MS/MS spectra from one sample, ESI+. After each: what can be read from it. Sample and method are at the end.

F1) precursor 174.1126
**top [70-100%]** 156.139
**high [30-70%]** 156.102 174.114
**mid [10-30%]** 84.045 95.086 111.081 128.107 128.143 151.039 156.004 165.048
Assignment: Composition C8H16NO3+; not identified further. Eluted at 94 s.

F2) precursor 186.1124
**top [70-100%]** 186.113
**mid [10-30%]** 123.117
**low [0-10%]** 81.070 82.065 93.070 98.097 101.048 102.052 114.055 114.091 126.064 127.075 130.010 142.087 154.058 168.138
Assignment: Tentative composition C9H16NO3+. This scan alone may not settle the call. Eluted at 92 s.

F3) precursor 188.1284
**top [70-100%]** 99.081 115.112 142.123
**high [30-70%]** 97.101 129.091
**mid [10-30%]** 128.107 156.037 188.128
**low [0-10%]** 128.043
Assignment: Tentatively 2-amino-4-oxononanoic acid, CCCCCC(=O)CC(N)C(=O)O (C9H17NO3, [M+H]+). Class: Carboxylic acids and derivatives. Eluted at 100 s.
Ranked candidates for C9H17NO3 [M+H]+: 2-amino-4-oxononanoic acid, CCCCCC(=O)CC(N)C(=O)O (0.52); none of these (0.48)
Peak formulas, by exact mass: 97.101 C7H13+ loss of C2H5NO3; 99.081 C6H11O+ loss of C3H7NO2; 115.112 C7H15O+ loss of C2H3NO2; 128.107 C7H14NO+ loss of C2H4O2; 129.091 C7H13O2+ loss of C2H5NO; 142.123 C8H16NO+ loss of CH2O2; 188.128 C9H18NO3+ precursor

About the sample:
Species named by the depositors: Homo sapiens
Instrument: Q Exactive
Study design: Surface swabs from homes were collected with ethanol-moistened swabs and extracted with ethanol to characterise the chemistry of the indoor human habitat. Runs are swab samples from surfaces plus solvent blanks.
Extract: ethanol
Material: surface swab
Setting: house
Dataset: Homechem LCMS data
